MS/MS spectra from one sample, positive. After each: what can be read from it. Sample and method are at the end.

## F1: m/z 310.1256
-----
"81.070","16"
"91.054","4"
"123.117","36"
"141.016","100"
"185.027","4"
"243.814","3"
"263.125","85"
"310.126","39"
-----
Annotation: Ion formula probably C13H21NNaO6+. Confidence 0.62. RT = 8.4 min.
Peak formulas, by exact mass: 81.070 C6H9+ | 123.117 C9H15+ | 141.016 C4H6NaO4+ | 310.126 C13H21NNaO6+ (precursor)

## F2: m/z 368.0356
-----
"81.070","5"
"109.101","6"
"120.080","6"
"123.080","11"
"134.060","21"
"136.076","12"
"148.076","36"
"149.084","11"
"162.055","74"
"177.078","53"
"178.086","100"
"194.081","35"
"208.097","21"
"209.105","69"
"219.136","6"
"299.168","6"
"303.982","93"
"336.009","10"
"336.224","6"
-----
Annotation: Losses from the precursor: CH4O to 336.009. By mass alone: 136.076 C8H10NO+, 120.080 C8H10N+, 109.101 C8H13+, 81.070 C6H9+. RT = 8.6 min

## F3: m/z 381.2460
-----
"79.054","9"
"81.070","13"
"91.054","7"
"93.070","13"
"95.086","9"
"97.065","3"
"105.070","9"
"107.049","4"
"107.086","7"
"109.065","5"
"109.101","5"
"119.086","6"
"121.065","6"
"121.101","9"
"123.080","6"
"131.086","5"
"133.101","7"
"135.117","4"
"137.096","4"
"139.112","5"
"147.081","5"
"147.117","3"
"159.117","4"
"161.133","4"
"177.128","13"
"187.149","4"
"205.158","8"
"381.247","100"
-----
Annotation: Ranked ion formulas (unconfirmed): C22H37O3S+ (100% of fragment height). Assuming C22H37O3S+: peaks explained: 205.158 C14H21O+, 187.149 C14H19+, 177.128 C12H17O+, 161.133 C12H17+, 159.117 C12H15+, 147.117 C11H15+, 147.081 C10H11O+, 139.112 C9H15O+, 137.096 C9H13O+, 135.117 C10H15+, 133.101 C10H13+, 131.086 C10H11+, 123.080 C8H11O+, 121.101 C9H13+, 121.065 C8H9O+, 119.086 C9H11+, 109.101 C8H13+, 109.065 C7H9O+, 107.086 C8H11+, 107.049 C7H7O+, 105.070 C8H9+, 97.065 C6H9O+, 95.086 C7H11+, 93.070 C7H9+, 91.054 C7H7+, 81.070 C6H9+, 79.054 C6H7+. RT = 8.6 min

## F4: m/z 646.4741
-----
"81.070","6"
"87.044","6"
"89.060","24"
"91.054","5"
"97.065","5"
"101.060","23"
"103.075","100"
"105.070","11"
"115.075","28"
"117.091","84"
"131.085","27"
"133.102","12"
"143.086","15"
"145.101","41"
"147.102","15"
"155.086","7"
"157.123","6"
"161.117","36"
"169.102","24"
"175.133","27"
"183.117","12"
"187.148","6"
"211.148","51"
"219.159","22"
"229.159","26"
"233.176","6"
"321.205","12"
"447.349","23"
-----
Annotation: Ion C31H68NO12+, likely [M+NH4]+ of C31H64O12; structure open. This scan alone may not settle the call. Confidence 0.77. RT = 8.3 min.
Peak formulas, by exact mass: 81.070 C6H9+ | 87.044 C4H7O2+ | 89.060 C4H9O2+ | 91.054 C7H7+ | 97.065 C6H9O+ | 101.060 C5H9O2+ | 103.075 C5H11O2+ | 105.070 C8H9+ | 115.075 C6H11O2+ | 117.091 C6H13O2+ | 131.085 C10H11+ | 133.102 C10H13+ | 143.086 C11H11+ | 145.101 C11H13+ | 147.102 C7H15O3+ | 155.086 C12H11+ | 157.123 C9H17O2+ | 161.117 C8H17O3+ | 169.102 C13H13+ | 175.133 C9H19O3+ | 183.117 C14H15+ | 187.148 C14H19+ | 211.148 C16H19+ | 219.159 C11H23O4+ | 229.159 C16H21O+ | 233.176 C12H25O4+ | 321.205 C19H29O4+

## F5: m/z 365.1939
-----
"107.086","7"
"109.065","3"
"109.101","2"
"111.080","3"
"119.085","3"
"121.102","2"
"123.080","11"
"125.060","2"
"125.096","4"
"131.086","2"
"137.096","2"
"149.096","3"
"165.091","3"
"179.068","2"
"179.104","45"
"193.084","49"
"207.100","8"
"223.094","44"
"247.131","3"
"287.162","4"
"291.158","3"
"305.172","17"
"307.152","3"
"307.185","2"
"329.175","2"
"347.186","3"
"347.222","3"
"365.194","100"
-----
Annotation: Ion C18H30NaO6+, likely [M+Na]+ of C18H30O6; structure open. Confidence 0.78. RT = 8.4 min.
Peak formulas, by exact mass: 107.086 C8H11+ | 109.065 C7H9O+ | 109.101 C8H13+ | 111.080 C7H11O+ | 119.085 C9H11+ | 121.102 C9H13+ | 123.080 C8H11O+ | 125.060 C7H9O2+ | 125.096 C8H13O+ | 131.086 C10H11+ | 137.096 C9H13O+ | 149.096 C10H13O+ | 165.091 C10H13O2+ | 179.068 C8H12NaO3+ | 179.104 C9H16NaO2+ | 193.084 C9H14NaO3+ | 207.100 C10H16NaO3+ | 223.094 C10H16NaO4+ | 247.131 C13H20NaO3+ | 287.162 C16H24NaO3+ | 305.172 C16H26NaO4+ | 307.152 C15H24NaO5+ | 365.194 C18H30NaO6+ (precursor)

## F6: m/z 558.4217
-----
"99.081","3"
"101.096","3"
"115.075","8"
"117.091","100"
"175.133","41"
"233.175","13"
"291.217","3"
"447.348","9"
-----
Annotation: Tentatively PPG (9), CC(O)COC(C)COC(C)COC(C)COC(C)COC(C)COC(C)COC(C)COC(C)CO (C27H56O10, [M+NH4]+). Likely class: Organooxygen compounds. Confidence 0.67. RT = 8.4 min.
Peak formulas, by exact mass: 115.075 C6H11O2+ | 117.091 C6H13O2+ | 175.133 C9H19O3+ | 233.175 C12H25O4+
Possible structures for C27H56O10 [M+NH4]+ (probability): PPG (9), CC(O)COC(C)COC(C)COC(C)COC(C)COC(C)COC(C)COC(C)COC(C)CO (0.67) | something else (0.33)

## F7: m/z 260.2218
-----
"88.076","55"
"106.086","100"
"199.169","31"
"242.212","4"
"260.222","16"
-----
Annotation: Likely N,N-bis(2-hydroxyethyl)decanamide, CCCCCCCCCC(=O)N(CCO)CCO (C14H29NO3, [M+H]+). Likely class: Fatty Acyls. Confidence 0.77. RT = 8.3 min.
Peak formulas, by exact mass: 88.076 C4H10NO+ | 106.086 C4H12NO2+ from *N(CCO)CCO | 199.169 C12H23O2+ | 260.222 C14H30NO3+ (precursor)
Possible structures for C14H29NO3 [M+H]+ (probability): N,N-bis(2-hydroxyethyl)decanamide, CCCCCCCCCC(=O)N(CCO)CCO (0.77) | something else (0.23)

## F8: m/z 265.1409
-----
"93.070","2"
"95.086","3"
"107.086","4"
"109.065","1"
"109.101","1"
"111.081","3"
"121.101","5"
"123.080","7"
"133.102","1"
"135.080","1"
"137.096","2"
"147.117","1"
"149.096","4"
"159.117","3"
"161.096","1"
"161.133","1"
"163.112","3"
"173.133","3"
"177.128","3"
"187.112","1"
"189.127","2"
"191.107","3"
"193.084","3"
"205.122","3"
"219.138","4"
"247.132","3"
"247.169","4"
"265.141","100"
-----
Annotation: Ion formula probably C13H22NaO4+. This ion alone may not settle the call. Confidence 0.79. RT = 8.4 min.
Peak formulas, by exact mass: 93.070 C7H9+ | 95.086 C7H11+ | 107.086 C8H11+ | 109.065 C7H9O+ | 109.101 C8H13+ | 111.081 C7H11O+ | 121.101 C9H13+ | 123.080 C8H11O+ | 133.102 C10H13+ | 135.080 C9H11O+ | 137.096 C9H13O+ | 147.117 C11H15+ | 149.096 C10H13O+ | 159.117 C12H15+ | 161.096 C11H13O+ | 161.133 C12H17+ | 163.112 C11H15O+ | 173.133 C13H17+ | 177.128 C12H17O+ | 187.112 C13H15O+ | 189.127 C13H17O+ | 191.107 C12H15O2+ | 193.084 C9H14NaO3+ | 205.122 C13H17O2+ | 265.141 C13H22NaO4+ (precursor)

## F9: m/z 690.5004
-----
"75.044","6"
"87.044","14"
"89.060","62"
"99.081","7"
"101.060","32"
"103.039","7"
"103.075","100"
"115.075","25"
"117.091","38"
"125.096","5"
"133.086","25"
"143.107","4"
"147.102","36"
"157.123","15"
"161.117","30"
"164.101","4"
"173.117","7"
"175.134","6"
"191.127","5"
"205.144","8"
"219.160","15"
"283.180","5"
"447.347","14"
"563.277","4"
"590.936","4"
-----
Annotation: Ion C33H72NO13+, likely [M+NH4]+ of C33H68O13; structure open. Confidence 0.76. RT = 8.4 min.
Peak formulas, by exact mass: 75.044 C3H7O2+ | 87.044 C4H7O2+ | 89.060 C4H9O2+ | 99.081 C6H11O+ | 101.060 C5H9O2+ | 103.039 C4H7O3+ | 103.075 C5H11O2+ | 115.075 C6H11O2+ | 117.091 C6H13O2+ | 125.096 C8H13O+ | 133.086 C6H13O3+ | 143.107 C8H15O2+ | 147.102 C7H15O3+ | 157.123 C9H17O2+ | 161.117 C8H17O3+ | 173.117 C9H17O3+ | 175.134 C9H19O3+ | 191.127 C9H19O4+ | 205.144 C10H21O4+ | 219.160 C11H23O4+

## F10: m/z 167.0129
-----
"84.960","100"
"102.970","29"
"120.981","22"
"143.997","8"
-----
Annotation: Reads as inorganic or metal-containing ion. Confidence 0.80. RT = 8.4 min

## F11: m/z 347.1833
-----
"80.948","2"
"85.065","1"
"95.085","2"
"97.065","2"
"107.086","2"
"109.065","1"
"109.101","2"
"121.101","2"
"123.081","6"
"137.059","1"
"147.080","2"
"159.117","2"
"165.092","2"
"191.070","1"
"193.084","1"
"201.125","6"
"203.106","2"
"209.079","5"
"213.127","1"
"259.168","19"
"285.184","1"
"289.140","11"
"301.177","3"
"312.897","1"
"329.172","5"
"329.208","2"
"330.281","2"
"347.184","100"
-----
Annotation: Ion C18H28NaO5+, likely [M+Na]+ of C18H28O5; structure open. Confidence 0.75. RT = 8.5 min.
Peak formulas, by exact mass: 85.065 C5H9O+ | 95.085 C7H11+ | 97.065 C6H9O+ | 107.086 C8H11+ | 109.065 C7H9O+ | 109.101 C8H13+ | 121.101 C9H13+ | 123.081 C8H11O+ | 137.059 C8H9O2+ | 147.080 C10H11O+ | 159.117 C12H15+ | 165.092 C10H13O2+ | 191.070 C11H11O3+ | 193.084 C9H14NaO3+ | 201.125 C12H18NaO+ | 203.106 C13H15O2+ | 209.079 C9H14NaO4+ | 213.127 C15H17O+ | 259.168 C15H24NaO2+ | 285.184 C17H26NaO2+ | 301.177 C17H26NaO3+ | 329.172 C18H26NaO4+ | 347.184 C18H28NaO5+ (precursor)

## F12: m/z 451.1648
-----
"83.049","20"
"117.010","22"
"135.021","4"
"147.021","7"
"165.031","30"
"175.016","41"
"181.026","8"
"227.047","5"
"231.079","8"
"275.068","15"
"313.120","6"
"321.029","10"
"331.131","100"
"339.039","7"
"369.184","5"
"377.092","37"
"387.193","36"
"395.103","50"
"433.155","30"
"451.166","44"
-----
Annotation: Losses from the precursor: H2O to 433.155, C4H8 to 395.103. Ranked ion formulas (unconfirmed): C19H33O8P2+ (100% of fragment height). Top candidate: [M+H]+ of C19H32O8P2. Assuming C19H33O8P2+: main product ions: 433.155 C19H31O7P2+, 395.103 C15H25O8P2+, 377.092 C15H23O7P2+, 369.184 C19H30O5P+, 339.039 C11H17O8P2+, 321.029 C11H15O7P2+, 313.120 C15H22O5P+, 231.079 C10H16O4P+, 227.047 C10H12O4P+, 181.026 C5H10O5P+, 175.016 C6H8O4P+, 165.031 C5H10O4P+, 147.021 C5H8O3P+, 135.021 C4H8O3P+, 83.049 C5H7O+. RT = 8.4 min

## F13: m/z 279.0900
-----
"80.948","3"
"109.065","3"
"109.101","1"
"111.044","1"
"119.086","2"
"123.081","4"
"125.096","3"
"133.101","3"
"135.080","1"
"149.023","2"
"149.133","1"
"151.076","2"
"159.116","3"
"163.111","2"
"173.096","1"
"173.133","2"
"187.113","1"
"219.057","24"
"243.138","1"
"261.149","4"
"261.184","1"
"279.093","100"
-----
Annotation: By mass alone: 159.116 C12H15+, 151.076 C9H11O2+, 133.101 C10H13+, 125.096 C8H13O+, 119.086 C9H11+, 109.101 C8H13+, 109.065 C7H9O+. Ranked ion formulas (unconfirmed): C14H16ClN2O2+ (77% of fragment height). RT = 8.4 min

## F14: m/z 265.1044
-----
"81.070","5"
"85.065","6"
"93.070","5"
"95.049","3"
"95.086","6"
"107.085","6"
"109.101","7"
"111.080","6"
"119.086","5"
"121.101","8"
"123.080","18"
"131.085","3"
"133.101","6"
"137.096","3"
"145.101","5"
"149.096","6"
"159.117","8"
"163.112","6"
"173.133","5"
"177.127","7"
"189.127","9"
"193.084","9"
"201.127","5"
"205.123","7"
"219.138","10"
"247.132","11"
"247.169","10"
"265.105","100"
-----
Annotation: Ion formula probably C12H18NaO5+. Confidence 0.55. RT = 8.4 min.
Peak formulas, by exact mass: 81.070 C6H9+ | 85.065 C5H9O+ | 93.070 C7H9+ | 95.049 C6H7O+ | 95.086 C7H11+ | 107.085 C8H11+ | 109.101 C8H13+ | 111.080 C7H11O+ | 119.086 C9H11+ | 121.101 C9H13+ | 123.080 C8H11O+ | 131.085 C10H11+ | 133.101 C10H13+ | 137.096 C9H13O+ | 145.101 C11H13+ | 149.096 C10H13O+ | 163.112 C11H15O+ | 193.084 C9H14NaO3+ | 265.105 C12H18NaO5+ (precursor)

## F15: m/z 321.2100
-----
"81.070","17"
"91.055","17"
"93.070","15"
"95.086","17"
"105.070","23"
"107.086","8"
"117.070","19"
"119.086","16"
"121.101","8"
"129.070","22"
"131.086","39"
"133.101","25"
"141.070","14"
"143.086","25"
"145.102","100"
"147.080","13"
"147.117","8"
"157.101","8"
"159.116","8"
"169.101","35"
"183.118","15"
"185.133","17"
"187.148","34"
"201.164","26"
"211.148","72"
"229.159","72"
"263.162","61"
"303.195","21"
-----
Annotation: By mass alone: 159.116 C12H15+, 157.101 C12H13+, 147.117 C11H15+, 145.102 C11H13+, 143.086 C11H11+, 133.101 C10H13+, 131.086 C10H11+, 129.070 C10H9+, 121.101 C9H13+, 119.086 C9H11+, 117.070 C9H9+, 107.086 C8H11+, 105.070 C8H9+, 95.086 C7H11+, 93.070 C7H9+, 91.055 C7H7+, 81.070 C6H9+. RT = 8.6 min

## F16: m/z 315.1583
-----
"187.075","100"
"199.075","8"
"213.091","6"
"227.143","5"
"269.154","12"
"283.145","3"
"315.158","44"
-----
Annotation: Tentatively CC(=O)c1ccc2c(c1)C(=O)CC1C(C)(C(=O)O)CCCC21C (C19H22O4, [M+H]+). Likely class: Prenol lipids. Confidence 0.58. RT = 8.4 min.
Peak formulas, by exact mass: 187.075 C12H11O2+ | 199.075 C13H11O2+ | 213.091 C14H13O2+ | 227.143 C16H19O+ | 269.154 C18H21O2+ | 315.158 C19H23O4+ (precursor)
Possible structures for C19H22O4 [M+H]+ (probability): CC(=O)c1ccc2c(c1)C(=O)CC1C(C)(C(=O)O)CCCC21C (0.58) | something else (0.42)

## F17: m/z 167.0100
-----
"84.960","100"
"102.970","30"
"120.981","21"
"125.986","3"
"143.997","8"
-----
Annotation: Reads as calcium adduct ion (CaC3H8N2O2Na+). Confidence 0.86. RT = 8.5 min

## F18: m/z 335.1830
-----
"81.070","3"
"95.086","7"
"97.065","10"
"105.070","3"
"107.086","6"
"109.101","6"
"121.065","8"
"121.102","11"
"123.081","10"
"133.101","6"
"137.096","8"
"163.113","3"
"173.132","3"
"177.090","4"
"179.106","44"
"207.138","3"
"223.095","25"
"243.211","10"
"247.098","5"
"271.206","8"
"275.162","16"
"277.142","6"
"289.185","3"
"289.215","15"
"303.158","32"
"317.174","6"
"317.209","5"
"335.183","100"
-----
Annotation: Ion C17H28NaO5+, likely [M+Na]+ of C17H28O5; structure open. Confidence 0.73. RT = 8.3 min.
Peak formulas, by exact mass: 81.070 C6H9+ | 95.086 C7H11+ | 97.065 C6H9O+ | 105.070 C8H9+ | 107.086 C8H11+ | 109.101 C8H13+ | 121.065 C8H9O+ | 121.102 C9H13+ | 123.081 C8H11O+ | 133.101 C10H13+ | 137.096 C9H13O+ | 163.113 C11H15O+ | 173.132 C13H17+ | 207.138 C13H19O2+ | 223.095 C10H16NaO4+ | 275.162 C15H24NaO3+ | 277.142 C14H22NaO4+ | 303.158 C16H24NaO4+ | 317.174 C17H26NaO4+ | 335.183 C17H28NaO5+ (precursor)

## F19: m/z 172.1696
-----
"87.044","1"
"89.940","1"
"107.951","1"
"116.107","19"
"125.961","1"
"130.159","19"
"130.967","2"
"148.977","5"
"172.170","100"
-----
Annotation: Tentatively N,N-Dibutylacetamide, CCCCN(CCCC)C(C)=O (C10H21NO, [M+H]+). Likely class: Carboxylic acids and derivatives. Confidence 0.65. RT = 8.3 min.
Peak formulas, by exact mass: 116.107 C6H14NO+ | 130.159 C8H20N+ | 172.170 C10H22NO+ (precursor)
Possible structures for C10H21NO [M+H]+ (probability): N,N-Dibutylacetamide, CCCCN(CCCC)C(C)=O (0.65) | something else (0.35)

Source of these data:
Sample origin: Pseudo-nitzschia galaxiae
Acquired on: Q-Exactive
Preparation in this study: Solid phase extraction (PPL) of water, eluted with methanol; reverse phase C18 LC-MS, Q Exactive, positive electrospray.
Material: culture dissolved organic matter
Extract: filtered (DOM)
Data set: Pseudonitzschia Metabolomes
Keywords: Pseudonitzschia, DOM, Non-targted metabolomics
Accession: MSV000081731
